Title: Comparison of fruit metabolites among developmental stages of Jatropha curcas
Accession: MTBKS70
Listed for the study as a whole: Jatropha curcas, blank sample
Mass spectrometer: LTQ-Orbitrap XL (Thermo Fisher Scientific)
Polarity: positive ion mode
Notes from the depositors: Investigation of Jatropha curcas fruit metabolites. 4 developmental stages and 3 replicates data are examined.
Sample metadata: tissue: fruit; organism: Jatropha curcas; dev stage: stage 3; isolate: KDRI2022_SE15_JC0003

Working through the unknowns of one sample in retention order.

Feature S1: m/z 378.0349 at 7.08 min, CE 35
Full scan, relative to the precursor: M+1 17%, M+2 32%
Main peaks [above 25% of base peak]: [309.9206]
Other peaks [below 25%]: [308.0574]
Likely inorganic or metal-containing ion. A better scan would help confirm this. Estimated probability 0.78.

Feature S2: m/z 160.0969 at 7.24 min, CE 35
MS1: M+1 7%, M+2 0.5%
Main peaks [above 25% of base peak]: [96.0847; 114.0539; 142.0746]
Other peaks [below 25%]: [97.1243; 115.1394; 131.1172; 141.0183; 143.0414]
Neutral losses: C2H6O to 114.0539. Tentative composition C7H14NO3+. A better scan would help confirm this. Much of the strong signal is not assigned to this ion.

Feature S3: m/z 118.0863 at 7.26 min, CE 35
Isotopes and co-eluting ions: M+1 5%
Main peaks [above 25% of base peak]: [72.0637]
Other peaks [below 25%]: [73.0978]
Tentative composition C5H12NO2+. A better scan would help confirm this. Much of the strong signal is not assigned to this ion.

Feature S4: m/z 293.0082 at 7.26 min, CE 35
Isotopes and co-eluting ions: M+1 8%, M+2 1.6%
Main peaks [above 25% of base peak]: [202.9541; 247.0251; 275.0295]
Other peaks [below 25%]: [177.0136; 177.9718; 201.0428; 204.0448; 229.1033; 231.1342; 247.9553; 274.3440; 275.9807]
Likely inorganic or metal-containing ion. A better scan would help confirm this. Estimated probability 0.78.

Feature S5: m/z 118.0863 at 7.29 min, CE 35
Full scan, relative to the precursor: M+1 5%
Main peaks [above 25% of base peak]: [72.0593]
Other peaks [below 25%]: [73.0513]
Tentative composition C5H12NO2+. A better scan would help confirm this. Much of the strong signal is not assigned to this ion.

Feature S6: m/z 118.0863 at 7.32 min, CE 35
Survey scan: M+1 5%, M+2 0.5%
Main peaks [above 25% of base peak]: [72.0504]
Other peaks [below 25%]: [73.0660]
Tentative composition C5H12NO2+. Much of the strong signal is not assigned to this ion.

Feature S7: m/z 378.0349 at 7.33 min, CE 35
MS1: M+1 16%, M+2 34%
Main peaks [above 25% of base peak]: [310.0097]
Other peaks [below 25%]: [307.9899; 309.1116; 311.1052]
Likely inorganic or metal-containing ion. A better scan would help confirm this. Estimated probability 0.78.

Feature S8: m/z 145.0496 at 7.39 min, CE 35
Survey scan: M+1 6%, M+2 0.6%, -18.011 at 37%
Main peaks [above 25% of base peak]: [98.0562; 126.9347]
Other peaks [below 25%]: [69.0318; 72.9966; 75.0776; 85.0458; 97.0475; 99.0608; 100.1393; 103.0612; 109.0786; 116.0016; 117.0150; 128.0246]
Tentative composition C6H9O4+. A better scan would help confirm this. Much of the strong signal is not assigned to this ion.

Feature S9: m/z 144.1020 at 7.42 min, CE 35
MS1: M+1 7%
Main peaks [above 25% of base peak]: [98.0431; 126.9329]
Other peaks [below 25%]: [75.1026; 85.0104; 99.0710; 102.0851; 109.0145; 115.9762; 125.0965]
Tentative composition C7H14NO2+. A better scan would help confirm this. Much of the strong signal is not assigned to this ion.

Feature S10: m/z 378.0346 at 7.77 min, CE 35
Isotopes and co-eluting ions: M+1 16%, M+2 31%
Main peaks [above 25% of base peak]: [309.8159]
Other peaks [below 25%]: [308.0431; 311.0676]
Likely inorganic or metal-containing ion. A better scan would help confirm this. Estimated probability 0.78.

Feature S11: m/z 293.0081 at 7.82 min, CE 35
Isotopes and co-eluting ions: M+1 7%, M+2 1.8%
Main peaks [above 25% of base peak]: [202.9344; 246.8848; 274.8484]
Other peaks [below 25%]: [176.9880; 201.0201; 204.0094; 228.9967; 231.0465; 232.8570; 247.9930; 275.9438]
Likely inorganic or metal-containing ion. Estimated probability 0.80.

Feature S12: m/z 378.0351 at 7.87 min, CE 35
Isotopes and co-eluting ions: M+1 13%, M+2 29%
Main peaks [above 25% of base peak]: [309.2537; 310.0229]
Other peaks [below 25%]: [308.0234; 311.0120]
Likely inorganic or metal-containing ion. A better scan would help confirm this. Estimated probability 0.78.

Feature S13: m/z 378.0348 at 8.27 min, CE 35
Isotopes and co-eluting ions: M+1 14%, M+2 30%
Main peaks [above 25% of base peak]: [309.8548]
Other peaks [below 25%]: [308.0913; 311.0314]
Likely inorganic or metal-containing ion. A better scan would help confirm this. Estimated probability 0.78.

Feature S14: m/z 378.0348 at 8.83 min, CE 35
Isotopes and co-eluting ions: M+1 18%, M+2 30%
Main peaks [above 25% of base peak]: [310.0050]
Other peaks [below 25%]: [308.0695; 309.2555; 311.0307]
Likely inorganic or metal-containing ion. A better scan would help confirm this. Estimated probability 0.78.

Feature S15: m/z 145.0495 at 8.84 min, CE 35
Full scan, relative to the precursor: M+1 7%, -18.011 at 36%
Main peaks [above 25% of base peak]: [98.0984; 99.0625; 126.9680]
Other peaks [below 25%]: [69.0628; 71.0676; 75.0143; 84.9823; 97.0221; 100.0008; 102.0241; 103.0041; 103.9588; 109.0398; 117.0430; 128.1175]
Tentative composition C6H9O4+. A better scan would help confirm this. Much of the strong signal is not assigned to this ion.

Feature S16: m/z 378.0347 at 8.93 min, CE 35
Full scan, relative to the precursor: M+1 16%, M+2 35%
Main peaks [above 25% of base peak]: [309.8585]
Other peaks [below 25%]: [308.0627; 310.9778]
Likely inorganic or metal-containing ion. A better scan would help confirm this. Estimated probability 0.78.
